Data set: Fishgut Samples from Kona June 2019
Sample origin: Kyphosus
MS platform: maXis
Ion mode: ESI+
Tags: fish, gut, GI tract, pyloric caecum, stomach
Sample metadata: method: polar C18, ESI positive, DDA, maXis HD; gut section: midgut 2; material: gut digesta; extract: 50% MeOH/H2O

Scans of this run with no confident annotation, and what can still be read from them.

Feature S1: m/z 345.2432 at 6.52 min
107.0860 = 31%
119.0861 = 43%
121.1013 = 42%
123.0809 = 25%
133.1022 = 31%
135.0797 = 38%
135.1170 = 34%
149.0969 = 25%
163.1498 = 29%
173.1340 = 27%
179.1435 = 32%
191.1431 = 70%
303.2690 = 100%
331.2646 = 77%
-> Main product ions: 191.1431 C13H19O+, 121.1013 C9H13+, 119.0861 C9H11+. Ion formula C22H33O3+; adduct and structure open.
Chance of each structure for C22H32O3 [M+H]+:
Metenolone acetate, CC(=O)OC1CCC2C3CCC4CC(=O)C=C(C)C4(C)C3CCC12C (0.41)
Stenbolone acetate, CC(=O)OC1CCC2C3CCC4CC(=O)C(C)=CC4(C)C3CCC12C (0.04)
something else (0.55)

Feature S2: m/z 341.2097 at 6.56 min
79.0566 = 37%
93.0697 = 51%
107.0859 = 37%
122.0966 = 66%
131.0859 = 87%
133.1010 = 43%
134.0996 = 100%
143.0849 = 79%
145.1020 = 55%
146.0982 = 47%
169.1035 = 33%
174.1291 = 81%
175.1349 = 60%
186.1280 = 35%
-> Fragment formulas: 145.1020 C11H13+, 133.1010 C10H13+, 131.0859 C10H11+, 107.0859 C8H11+, 93.0697 C7H9+. Best ion formula, uncertain: C20H30NaO3+.

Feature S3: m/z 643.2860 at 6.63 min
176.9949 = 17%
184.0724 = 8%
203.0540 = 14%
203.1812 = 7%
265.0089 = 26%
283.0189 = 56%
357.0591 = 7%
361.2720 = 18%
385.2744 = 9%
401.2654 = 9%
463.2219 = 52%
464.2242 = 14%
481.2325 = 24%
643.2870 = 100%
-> Main product ions: 463.2219 C23H37NaO6P+, 283.0189 C6H13NaO9P+, 265.0089 C6H11NaO8P+. Tentatively the lipid LPI 20:4 (C29H49O12P, [M+Na]+).

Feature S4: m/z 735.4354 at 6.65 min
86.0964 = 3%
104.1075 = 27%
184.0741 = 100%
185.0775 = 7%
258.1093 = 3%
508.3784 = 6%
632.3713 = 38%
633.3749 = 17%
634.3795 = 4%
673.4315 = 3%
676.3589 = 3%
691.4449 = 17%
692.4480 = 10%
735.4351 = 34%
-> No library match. No formula scored well. Precursor loses CO2 to 691.4449. By mass alone: 104.1075 C5H14NO+. Possible markers: 104.1075 (choline).

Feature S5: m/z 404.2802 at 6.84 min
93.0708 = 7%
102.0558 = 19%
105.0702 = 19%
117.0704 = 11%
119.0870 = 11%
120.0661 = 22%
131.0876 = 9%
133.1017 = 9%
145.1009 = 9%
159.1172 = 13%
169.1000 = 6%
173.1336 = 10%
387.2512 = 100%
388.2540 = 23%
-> Peaks explained: 159.1172 C12H15+, 117.0704 C9H9+, 105.0702 C8H9+. Ion formula C24H38NO4+; adduct and structure open.

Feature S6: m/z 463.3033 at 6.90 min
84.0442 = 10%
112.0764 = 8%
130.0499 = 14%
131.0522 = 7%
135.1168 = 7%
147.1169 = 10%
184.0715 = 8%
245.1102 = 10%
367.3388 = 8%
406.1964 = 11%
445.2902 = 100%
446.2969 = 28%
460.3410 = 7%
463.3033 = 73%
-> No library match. No formula scored well. By mass alone: 147.1169 C11H15+, 130.0499 C5H8NO3+, 84.0442 C4H6NO+.

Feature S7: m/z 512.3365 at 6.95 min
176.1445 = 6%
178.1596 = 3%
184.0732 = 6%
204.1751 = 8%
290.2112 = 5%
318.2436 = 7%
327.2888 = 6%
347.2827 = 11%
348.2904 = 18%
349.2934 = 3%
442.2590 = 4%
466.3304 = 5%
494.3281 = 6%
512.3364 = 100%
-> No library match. Formula candidates: C29H47NNaO5+ 0.08. Precursor loses H2O to 494.3281, CH2O2 to 466.3304.

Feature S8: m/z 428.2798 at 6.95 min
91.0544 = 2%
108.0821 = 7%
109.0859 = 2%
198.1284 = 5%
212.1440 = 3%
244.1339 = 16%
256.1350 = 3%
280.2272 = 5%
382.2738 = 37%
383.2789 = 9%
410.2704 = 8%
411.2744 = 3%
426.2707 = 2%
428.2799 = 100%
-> Main product ions: 410.2704 C26H36NO3+, 382.2738 C25H36NO2+, 280.2272 C17H30NO2+, 244.1339 C15H18NO2+, 198.1284 C14H16N+, 108.0821 C7H10N+. Best ion formula, uncertain: C26H38NO4+.

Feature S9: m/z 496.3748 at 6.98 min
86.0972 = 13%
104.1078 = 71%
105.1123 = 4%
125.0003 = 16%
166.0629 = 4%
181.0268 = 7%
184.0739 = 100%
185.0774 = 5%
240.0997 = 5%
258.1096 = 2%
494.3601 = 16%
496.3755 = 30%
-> Peaks explained: 184.0739 C5H15NO4P+, 125.0003 C2H6O4P+, 104.1078 C5H14NO+, 86.0972 C5H12N+. Likely the lipid LPC O-17:0 (C25H54NO6P, [M+H]+).

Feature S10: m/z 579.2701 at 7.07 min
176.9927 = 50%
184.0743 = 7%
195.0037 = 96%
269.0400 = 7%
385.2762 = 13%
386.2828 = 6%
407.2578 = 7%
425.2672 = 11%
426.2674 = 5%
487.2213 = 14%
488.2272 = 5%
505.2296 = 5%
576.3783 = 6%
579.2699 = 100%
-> Fragments: 487.2213 C25H37NaO6P+, 385.2762 C25H37O3+, 195.0037 C3H9NaO6P+, 176.9927 C3H7NaO5P+. Likely the lipid LPG 22:6 (C28H45O9P, [M+Na]+).

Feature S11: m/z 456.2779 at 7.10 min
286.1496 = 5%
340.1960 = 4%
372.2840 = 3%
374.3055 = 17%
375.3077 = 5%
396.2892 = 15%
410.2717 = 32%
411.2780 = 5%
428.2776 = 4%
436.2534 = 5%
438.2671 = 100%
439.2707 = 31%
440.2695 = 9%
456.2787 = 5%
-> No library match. No formula scored well. Precursor loses H2O to 438.2671, CH2O2 to 410.2717.

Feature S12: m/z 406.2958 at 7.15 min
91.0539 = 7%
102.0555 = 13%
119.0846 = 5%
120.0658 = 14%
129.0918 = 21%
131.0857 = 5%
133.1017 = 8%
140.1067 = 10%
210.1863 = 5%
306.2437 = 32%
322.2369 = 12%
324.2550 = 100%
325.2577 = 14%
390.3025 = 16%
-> Fragments: 324.2550 C19H34NO3+, 306.2437 C19H32NO2+. C24H40NO4+; most likely C24H39NO4 as [M+H]+. No structure assigned.

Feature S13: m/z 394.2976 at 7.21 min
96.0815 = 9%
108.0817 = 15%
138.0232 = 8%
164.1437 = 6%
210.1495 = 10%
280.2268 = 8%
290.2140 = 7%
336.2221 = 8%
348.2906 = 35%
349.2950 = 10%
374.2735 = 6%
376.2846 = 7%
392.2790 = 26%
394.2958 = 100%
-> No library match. Formula candidates: C23H40NO4+ 0.89. The first would be C23H39NO4 as [M+H]+. Under C23H40NO4+: assigned ions: 348.2906 C22H38NO2+, 210.1495 C12H20NO2+, 108.0817 C7H10N+.

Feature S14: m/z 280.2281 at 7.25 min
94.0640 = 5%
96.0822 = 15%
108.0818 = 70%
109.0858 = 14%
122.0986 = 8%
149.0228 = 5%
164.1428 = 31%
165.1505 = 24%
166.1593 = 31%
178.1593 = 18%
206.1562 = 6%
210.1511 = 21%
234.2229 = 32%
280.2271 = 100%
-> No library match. No formula scored well. Precursor loses CH2O2 to 234.2229. By mass alone: 166.1593 C11H20N+, 108.0818 C7H10N+.

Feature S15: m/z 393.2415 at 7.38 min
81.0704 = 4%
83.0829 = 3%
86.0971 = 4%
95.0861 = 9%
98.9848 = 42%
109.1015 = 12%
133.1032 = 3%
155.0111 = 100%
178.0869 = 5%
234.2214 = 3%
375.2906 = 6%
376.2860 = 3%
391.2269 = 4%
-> Fragment formulas: 155.0111 C3H8O5P+, 109.1015 C8H13+, 98.9848 H4O4P+. Ion formula C19H38O6P+; adduct and structure open. Likely class: Glycerophospholipids.
